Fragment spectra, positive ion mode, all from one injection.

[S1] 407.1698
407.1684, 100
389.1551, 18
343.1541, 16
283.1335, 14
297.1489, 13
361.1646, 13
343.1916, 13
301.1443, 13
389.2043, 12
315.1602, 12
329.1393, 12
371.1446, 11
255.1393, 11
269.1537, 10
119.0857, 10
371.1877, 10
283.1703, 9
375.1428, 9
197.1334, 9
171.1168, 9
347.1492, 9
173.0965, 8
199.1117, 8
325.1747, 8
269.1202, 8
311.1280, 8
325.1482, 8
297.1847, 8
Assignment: C21H27O8+; most likely C21H26O8 as [M+H]+. No structure assigned. tR 400 s.
Fragment ions: 407.1684 = C21H27O8+ precursor; 361.1646 = C20H25O6+ loss of CH2O2; 347.1492 = C19H23O6+ loss of C2H4O2; 343.1541 = C20H23O5+ loss of CH2O2 + H2O; 329.1393 = C19H21O5+ loss of C2H6O3; 315.1602 = C19H23O4+ loss of C2H4O4; 311.1280 = C19H19O4+ loss of C2H8O4; 301.1443 = C18H21O4+; 297.1489 = C19H21O3+; 283.1703 = C19H23O2+; 283.1335 = C18H19O3+; 269.1537 = C18H21O2+; 199.1117 = C14H15O+; 197.1334 = C15H17+; 173.0965 = C12H13O+; 171.1168 = C13H15+; 119.0857 = C9H11+

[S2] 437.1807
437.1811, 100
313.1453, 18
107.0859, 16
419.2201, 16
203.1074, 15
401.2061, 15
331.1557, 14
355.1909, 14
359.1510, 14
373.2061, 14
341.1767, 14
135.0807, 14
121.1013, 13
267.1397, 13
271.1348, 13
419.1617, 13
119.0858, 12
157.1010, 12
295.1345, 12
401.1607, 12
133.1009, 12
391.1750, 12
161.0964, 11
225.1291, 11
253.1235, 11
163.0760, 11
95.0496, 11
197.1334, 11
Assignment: C22H29O9+; most likely C22H28O9 as [M+H]+. No structure assigned. tR 400 s.
Fragment ions: 437.1811 = C22H29O9+ precursor; 401.1607 = C22H25O7+ loss of 2 H2O; 391.1750 = C21H27O7+ loss of CH2O2; 253.1235 = C17H17O2+; 203.1074 = C13H15O2+; 197.1334 = C15H17+; 163.0760 = C10H11O2+; 161.0964 = C11H13O+; 157.1010 = C12H13+; 135.0807 = C9H11O+; 133.1009 = C10H13+; 121.1013 = C9H13+; 119.0858 = C9H11+; 107.0859 = C8H11+; 95.0496 = C6H7O+
Ranked candidates for C22H28O9 [M+H]+: holocanthone, CC(=O)OC1C(=O)OC2CC3C(C)=CC(=O)C(O)C3(C)C3C4(O)OCC23C1C(C)C4O 38%; none of these 62%

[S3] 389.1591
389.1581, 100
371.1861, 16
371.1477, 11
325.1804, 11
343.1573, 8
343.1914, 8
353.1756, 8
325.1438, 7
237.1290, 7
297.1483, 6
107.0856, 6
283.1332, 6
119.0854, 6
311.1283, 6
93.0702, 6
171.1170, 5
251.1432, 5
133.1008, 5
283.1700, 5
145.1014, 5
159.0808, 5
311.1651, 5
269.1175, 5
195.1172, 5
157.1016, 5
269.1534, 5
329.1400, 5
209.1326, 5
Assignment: Best ion formula, uncertain: C19H26NaO7+. tR 401 s.
Fragment ions: 389.1581 = C19H26NaO7+ precursor; 371.1477 = C19H24NaO6+ loss of H2O; 311.1283 = C19H19O4+ loss of H7NaO3; 297.1483 = C19H21O3+ loss of H5NaO4; 283.1332 = C18H19O3+; 269.1534 = C18H21O2+; 269.1175 = C17H17O3+; 251.1432 = C18H19O+; 209.1326 = C16H17+; 195.1172 = C15H15+; 171.1170 = C13H15+; 159.0808 = C11H11O+; 157.1016 = C12H13+; 145.1014 = C11H13+; 133.1008 = C10H13+; 119.0854 = C9H11+; 107.0856 = C8H11+; 93.0702 = C7H9+

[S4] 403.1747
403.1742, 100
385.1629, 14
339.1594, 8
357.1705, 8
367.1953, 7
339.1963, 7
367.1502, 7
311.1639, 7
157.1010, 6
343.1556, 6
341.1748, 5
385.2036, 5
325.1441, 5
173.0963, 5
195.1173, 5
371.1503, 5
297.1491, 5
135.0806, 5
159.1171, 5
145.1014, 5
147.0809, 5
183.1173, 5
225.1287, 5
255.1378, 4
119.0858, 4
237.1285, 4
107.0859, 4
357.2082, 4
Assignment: Ion formula C22H27O7+; adduct and structure open. A better scan would help confirm this. tR 402 s.
Fragment ions: 403.1742 = C22H27O7+ precursor; 371.1503 = C21H23O6+ loss of CH4O; 357.1705 = C21H25O5+ loss of CH2O2; 341.1748 = C21H25O4+ loss of CH2O3; 339.1594 = C21H23O4+ loss of CH2O2 + H2O; 325.1441 = C20H21O4+ loss of C2H6O3; 311.1639 = C20H23O3+ loss of C2H4O4; 297.1491 = C19H21O3+; 255.1378 = C17H19O2+; 237.1285 = C17H17O+; 195.1173 = C15H15+; 183.1173 = C14H15+; 173.0963 = C12H13O+; 159.1171 = C12H15+; 157.1010 = C12H13+; 147.0809 = C10H11O+; 145.1014 = C11H13+; 135.0806 = C9H11O+; 119.0858 = C9H11+; 107.0859 = C8H11+

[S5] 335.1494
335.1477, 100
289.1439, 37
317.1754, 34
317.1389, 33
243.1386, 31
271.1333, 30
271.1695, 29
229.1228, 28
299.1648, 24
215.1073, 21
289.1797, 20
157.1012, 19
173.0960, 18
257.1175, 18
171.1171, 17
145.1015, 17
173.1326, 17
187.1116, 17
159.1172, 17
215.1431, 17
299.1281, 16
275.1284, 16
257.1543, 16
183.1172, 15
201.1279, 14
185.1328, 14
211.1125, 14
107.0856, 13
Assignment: C18H23O6+; most likely C18H22O6 as [M+H]+. No structure assigned. tR 404 s.
Fragment ions: 335.1477 = C18H23O6+ precursor; 317.1389 = C18H21O5+ loss of H2O; 299.1281 = C18H19O4+ loss of 2 H2O; 289.1439 = C17H21O4+ loss of CH2O2; 275.1284 = C16H19O4+ loss of C2H4O2; 271.1333 = C17H19O3+ loss of CH2O2 + H2O; 257.1543 = C17H21O2+ loss of CH2O4; 257.1175 = C16H17O3+ loss of C2H6O3; 243.1386 = C16H19O2+ loss of C2H4O4; 229.1228 = C15H17O2+; 215.1431 = C15H19O+; 215.1073 = C14H15O2+; 211.1125 = C15H15O+; 201.1279 = C14H17O+; 187.1116 = C13H15O+; 185.1328 = C14H17+; 183.1172 = C14H15+; 173.1326 = C13H17+; 173.0960 = C12H13O+; 171.1171 = C13H15+; 159.1172 = C12H15+; 157.1012 = C12H13+; 145.1015 = C11H13+; 107.0856 = C8H11+

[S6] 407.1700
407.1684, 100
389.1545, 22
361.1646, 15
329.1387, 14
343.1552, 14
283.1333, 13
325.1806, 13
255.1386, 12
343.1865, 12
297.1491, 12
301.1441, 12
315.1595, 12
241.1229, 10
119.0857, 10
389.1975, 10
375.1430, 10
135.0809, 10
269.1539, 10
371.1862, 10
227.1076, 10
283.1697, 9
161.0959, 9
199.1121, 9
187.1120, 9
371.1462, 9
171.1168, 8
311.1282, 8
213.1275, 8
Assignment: C21H27O8+; most likely C21H26O8 as [M+H]+. No structure assigned. tR 406 s.
Fragment ions: 407.1684 = C21H27O8+ precursor; 361.1646 = C20H25O6+ loss of CH2O2; 343.1552 = C20H23O5+ loss of CH2O2 + H2O; 329.1387 = C19H21O5+ loss of C2H6O3; 315.1595 = C19H23O4+ loss of C2H4O4; 311.1282 = C19H19O4+ loss of C2H8O4; 301.1441 = C18H21O4+; 297.1491 = C19H21O3+; 283.1697 = C19H23O2+; 283.1333 = C18H19O3+; 269.1539 = C18H21O2+; 255.1386 = C17H19O2+; 241.1229 = C16H17O2+; 227.1076 = C15H15O2+; 213.1275 = C15H17O+; 199.1121 = C14H15O+; 187.1120 = C13H15O+; 171.1168 = C13H15+; 161.0959 = C11H13O+; 135.0809 = C9H11O+; 119.0857 = C9H11+

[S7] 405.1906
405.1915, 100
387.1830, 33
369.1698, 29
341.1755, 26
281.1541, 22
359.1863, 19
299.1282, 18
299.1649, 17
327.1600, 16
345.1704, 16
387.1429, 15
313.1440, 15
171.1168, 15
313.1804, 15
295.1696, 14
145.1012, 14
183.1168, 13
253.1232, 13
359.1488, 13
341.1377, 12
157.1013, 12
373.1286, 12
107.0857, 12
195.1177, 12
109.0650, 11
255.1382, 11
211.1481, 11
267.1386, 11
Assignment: C22H29O7+; most likely C22H28O7 as [M+H]+. No structure assigned. tR 408 s.
Fragment ions: 405.1915 = C22H29O7+ precursor; 369.1698 = C22H25O5+ loss of 2 H2O; 359.1863 = C21H27O5+ loss of CH2O2; 359.1488 = C20H23O6+ loss of C2H6O; 345.1704 = C20H25O5+ loss of C2H4O2; 341.1755 = C21H25O4+ loss of CH2O2 + H2O; 327.1600 = C20H23O4+ loss of C2H6O3; 313.1804 = C20H25O3+ loss of C2H4O4; 313.1440 = C19H21O4+ loss of C3H8O3; 299.1649 = C19H23O3+; 299.1282 = C18H19O4+; 295.1696 = C20H23O2+; 281.1541 = C19H21O2+; 267.1386 = C18H19O2+; 255.1382 = C17H19O2+; 253.1232 = C17H17O2+; 211.1481 = C16H19+; 195.1177 = C15H15+; 183.1168 = C14H15+; 171.1168 = C13H15+; 157.1013 = C12H13+; 145.1012 = C11H13+; 109.0650 = C7H9O+; 107.0857 = C8H11+

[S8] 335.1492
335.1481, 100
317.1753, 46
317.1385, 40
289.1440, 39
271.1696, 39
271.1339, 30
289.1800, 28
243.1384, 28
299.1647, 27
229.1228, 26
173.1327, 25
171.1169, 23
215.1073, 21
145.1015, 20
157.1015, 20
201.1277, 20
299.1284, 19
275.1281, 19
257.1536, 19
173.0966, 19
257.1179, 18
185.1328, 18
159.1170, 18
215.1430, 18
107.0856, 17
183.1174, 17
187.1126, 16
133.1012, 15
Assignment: C18H23O6+; most likely C18H22O6 as [M+H]+. No structure assigned. tR 410 s.
Fragment ions: 335.1481 = C18H23O6+ precursor; 317.1385 = C18H21O5+ loss of H2O; 299.1284 = C18H19O4+ loss of 2 H2O; 289.1440 = C17H21O4+ loss of CH2O2; 275.1281 = C16H19O4+ loss of C2H4O2; 271.1339 = C17H19O3+ loss of CH2O2 + H2O; 257.1536 = C17H21O2+ loss of CH2O4; 257.1179 = C16H17O3+ loss of C2H6O3; 243.1384 = C16H19O2+ loss of C2H4O4; 229.1228 = C15H17O2+; 215.1430 = C15H19O+; 215.1073 = C14H15O2+; 201.1277 = C14H17O+; 187.1126 = C13H15O+; 185.1328 = C14H17+; 183.1174 = C14H15+; 173.1327 = C13H17+; 173.0966 = C12H13O+; 171.1169 = C13H15+; 159.1170 = C12H15+; 157.1015 = C12H13+; 145.1015 = C11H13+; 133.1012 = C10H13+; 107.0856 = C8H11+

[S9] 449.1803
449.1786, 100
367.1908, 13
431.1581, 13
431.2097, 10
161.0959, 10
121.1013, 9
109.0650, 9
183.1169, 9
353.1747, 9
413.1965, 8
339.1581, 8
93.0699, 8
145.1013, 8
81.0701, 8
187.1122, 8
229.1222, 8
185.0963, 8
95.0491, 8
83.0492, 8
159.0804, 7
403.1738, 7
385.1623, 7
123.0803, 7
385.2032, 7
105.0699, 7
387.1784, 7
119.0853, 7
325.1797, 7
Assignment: Best ion formula, uncertain: C23H29O9+. tR 411 s.
Fragment ions: 449.1786 = C23H29O9+ precursor; 353.1747 = C22H25O4+ loss of CH4O5; 325.1797 = C21H25O3+; 229.1222 = C15H17O2+; 187.1122 = C13H15O+; 185.0963 = C13H13O+; 183.1169 = C14H15+; 161.0959 = C11H13O+; 159.0804 = C11H11O+; 145.1013 = C11H13+; 123.0803 = C8H11O+; 121.1013 = C9H13+; 119.0853 = C9H11+; 109.0650 = C7H9O+; 105.0699 = C8H9+; 95.0491 = C6H7O+; 93.0699 = C7H9+; 83.0492 = C5H7O+; 81.0701 = C6H9+

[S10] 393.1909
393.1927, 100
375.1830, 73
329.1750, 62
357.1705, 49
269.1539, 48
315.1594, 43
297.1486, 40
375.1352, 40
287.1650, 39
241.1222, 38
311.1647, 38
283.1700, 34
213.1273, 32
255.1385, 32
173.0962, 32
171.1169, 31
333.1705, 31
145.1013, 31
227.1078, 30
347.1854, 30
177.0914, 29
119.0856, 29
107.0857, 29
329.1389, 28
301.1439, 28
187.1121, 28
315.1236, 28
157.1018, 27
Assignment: C21H29O7+; most likely C21H28O7 as [M+H]+. No structure assigned. Class: Prenol lipids. tR 411 s.
Fragment ions: 393.1927 = C21H29O7+ precursor; 357.1705 = C21H25O5+ loss of 2 H2O; 347.1854 = C20H27O5+ loss of CH2O2; 333.1705 = C19H25O5+ loss of C2H4O2; 329.1750 = C20H25O4+ loss of CH2O2 + H2O; 329.1389 = C19H21O5+ loss of C2H8O2; 315.1594 = C19H23O4+ loss of C2H6O3; 315.1236 = C18H19O5+ loss of C3H10O2; 311.1647 = C20H23O3+ loss of CH6O4; 301.1439 = C18H21O4+ loss of C3H8O3; 297.1486 = C19H21O3+ loss of C2H8O4; 287.1650 = C18H23O3+; 283.1700 = C19H23O2+; 269.1539 = C18H21O2+; 255.1385 = C17H19O2+; 241.1222 = C16H17O2+; 227.1078 = C15H15O2+; 213.1273 = C15H17O+; 187.1121 = C13H15O+; 177.0914 = C11H13O2+; 173.0962 = C12H13O+; 171.1169 = C13H15+; 157.1018 = C12H13+; 145.1013 = C11H13+; 119.0856 = C9H11+; 107.0857 = C8H11+

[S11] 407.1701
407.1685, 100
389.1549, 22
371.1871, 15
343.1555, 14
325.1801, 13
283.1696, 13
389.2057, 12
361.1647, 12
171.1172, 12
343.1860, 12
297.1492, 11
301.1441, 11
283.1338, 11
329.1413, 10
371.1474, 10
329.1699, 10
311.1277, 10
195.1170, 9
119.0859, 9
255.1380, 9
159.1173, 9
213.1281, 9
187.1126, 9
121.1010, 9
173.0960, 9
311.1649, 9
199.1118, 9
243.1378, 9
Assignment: C21H27O8+; most likely C21H26O8 as [M+H]+. No structure assigned. tR 413 s.
Fragment ions: 407.1685 = C21H27O8+ precursor; 361.1647 = C20H25O6+ loss of CH2O2; 311.1649 = C20H23O3+ loss of CH4O5; 311.1277 = C19H19O4+ loss of C2H8O4; 301.1441 = C18H21O4+; 297.1492 = C19H21O3+; 283.1696 = C19H23O2+; 283.1338 = C18H19O3+; 255.1380 = C17H19O2+; 243.1378 = C16H19O2+; 213.1281 = C15H17O+; 199.1118 = C14H15O+; 195.1170 = C15H15+; 187.1126 = C13H15O+; 173.0960 = C12H13O+; 171.1172 = C13H15+; 159.1173 = C12H15+; 121.1010 = C9H13+; 119.0859 = C9H11+

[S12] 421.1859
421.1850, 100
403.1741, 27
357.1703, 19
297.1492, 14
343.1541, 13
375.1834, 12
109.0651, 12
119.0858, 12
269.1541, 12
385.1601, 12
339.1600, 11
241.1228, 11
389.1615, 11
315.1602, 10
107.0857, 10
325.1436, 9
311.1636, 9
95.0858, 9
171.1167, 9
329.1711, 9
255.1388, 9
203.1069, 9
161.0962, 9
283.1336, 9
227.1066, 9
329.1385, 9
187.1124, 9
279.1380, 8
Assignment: C22H29O8+; most likely C22H28O8 as [M+H]+. No structure assigned. tR 415 s.
Fragment ions: 421.1850 = C22H29O8+ precursor; 357.1703 = C21H25O5+ loss of CH2O2 + H2O; 343.1541 = C20H23O5+ loss of C2H6O3; 339.1600 = C21H23O4+ loss of CH6O4; 329.1385 = C19H21O5+ loss of C3H8O3; 325.1436 = C20H21O4+ loss of C2H8O4; 315.1602 = C19H23O4+; 311.1636 = C20H23O3+; 297.1492 = C19H21O3+; 283.1336 = C18H19O3+; 279.1380 = C19H19O2+; 269.1541 = C18H21O2+; 255.1388 = C17H19O2+; 241.1228 = C16H17O2+; 227.1066 = C15H15O2+; 203.1069 = C13H15O2+; 187.1124 = C13H15O+; 171.1167 = C13H15+; 161.0962 = C11H13O+; 119.0858 = C9H11+; 109.0651 = C7H9O+; 107.0857 = C8H11+; 95.0858 = C7H11+

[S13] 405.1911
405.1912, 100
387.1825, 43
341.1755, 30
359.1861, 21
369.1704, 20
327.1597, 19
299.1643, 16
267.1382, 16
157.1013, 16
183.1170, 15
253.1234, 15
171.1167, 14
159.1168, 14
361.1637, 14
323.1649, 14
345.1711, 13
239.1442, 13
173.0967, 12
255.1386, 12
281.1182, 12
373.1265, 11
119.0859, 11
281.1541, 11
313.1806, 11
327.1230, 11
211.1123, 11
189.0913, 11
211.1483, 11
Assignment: C22H29O7+; most likely C22H28O7 as [M+H]+. No structure assigned. tR 415 s.
Fragment ions: 405.1912 = C22H29O7+ precursor; 369.1704 = C22H25O5+ loss of 2 H2O; 359.1861 = C21H27O5+ loss of CH2O2; 345.1711 = C20H25O5+ loss of C2H4O2; 341.1755 = C21H25O4+ loss of CH2O2 + H2O; 327.1597 = C20H23O4+ loss of C2H6O3; 327.1230 = C19H19O5+ loss of C3H10O2; 323.1649 = C21H23O3+ loss of CH6O4; 313.1806 = C20H25O3+ loss of C2H4O4; 299.1643 = C19H23O3+; 281.1541 = C19H21O2+; 267.1382 = C18H19O2+; 255.1386 = C17H19O2+; 253.1234 = C17H17O2+; 239.1442 = C17H19O+; 211.1483 = C16H19+; 211.1123 = C15H15O+; 189.0913 = C12H13O2+; 183.1170 = C14H15+; 173.0967 = C12H13O+; 171.1167 = C13H15+; 159.1168 = C12H15+; 157.1013 = C12H13+; 119.0859 = C9H11+

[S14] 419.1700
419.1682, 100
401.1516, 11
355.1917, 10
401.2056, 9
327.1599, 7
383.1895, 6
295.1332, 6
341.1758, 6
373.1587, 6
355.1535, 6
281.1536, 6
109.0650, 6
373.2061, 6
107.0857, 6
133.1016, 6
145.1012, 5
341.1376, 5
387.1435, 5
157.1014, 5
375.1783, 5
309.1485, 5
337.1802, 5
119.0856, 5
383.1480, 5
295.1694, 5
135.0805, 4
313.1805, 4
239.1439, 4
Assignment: Best ion formula, uncertain: C22H27O8+. A better scan would help confirm this. tR 416 s.
Fragment ions: 419.1682 = C22H27O8+ precursor; 387.1435 = C21H23O7+ loss of CH4O; 355.1535 = C21H23O5+ loss of CH2O2 + H2O; 341.1758 = C21H25O4+ loss of CH2O4; 327.1599 = C20H23O4+ loss of C2H4O4; 313.1805 = C20H25O3+; 309.1485 = C20H21O3+; 295.1694 = C20H23O2+; 295.1332 = C19H19O3+; 281.1536 = C19H21O2+; 239.1439 = C17H19O+; 157.1014 = C12H13+; 145.1012 = C11H13+; 135.0805 = C9H11O+; 133.1016 = C10H13+; 119.0856 = C9H11+; 109.0650 = C7H9O+; 107.0857 = C8H11+

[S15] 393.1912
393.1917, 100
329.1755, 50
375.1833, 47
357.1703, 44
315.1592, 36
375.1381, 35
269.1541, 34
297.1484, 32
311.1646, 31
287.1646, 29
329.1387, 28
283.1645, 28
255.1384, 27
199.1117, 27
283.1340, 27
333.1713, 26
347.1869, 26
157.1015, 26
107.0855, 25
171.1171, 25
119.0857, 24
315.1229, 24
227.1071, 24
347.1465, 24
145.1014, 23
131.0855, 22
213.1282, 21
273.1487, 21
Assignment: C21H29O7+; most likely C21H28O7 as [M+H]+. No structure assigned. Class: Prenol lipids. tR 417 s.
Fragment ions: 393.1917 = C21H29O7+ precursor; 357.1703 = C21H25O5+ loss of 2 H2O; 329.1755 = C20H25O4+ loss of CH2O2 + H2O; 329.1387 = C19H21O5+ loss of C2H8O2; 315.1592 = C19H23O4+ loss of C2H6O3; 315.1229 = C18H19O5+ loss of C3H10O2; 311.1646 = C20H23O3+ loss of CH6O4; 297.1484 = C19H21O3+ loss of C2H8O4; 287.1646 = C18H23O3+; 283.1340 = C18H19O3+; 273.1487 = C17H21O3+; 269.1541 = C18H21O2+; 255.1384 = C17H19O2+; 227.1071 = C15H15O2+; 213.1282 = C15H17O+; 199.1117 = C14H15O+; 171.1171 = C13H15+; 157.1015 = C12H13+; 145.1014 = C11H13+; 131.0855 = C10H11+; 119.0857 = C9H11+; 107.0855 = C8H11+

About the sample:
Source given for the study: environmental samples
MS platform: Q Exactive
This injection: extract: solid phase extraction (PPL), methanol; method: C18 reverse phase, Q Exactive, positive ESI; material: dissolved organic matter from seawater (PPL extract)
Study: Lab ETNP 2017 and 2018
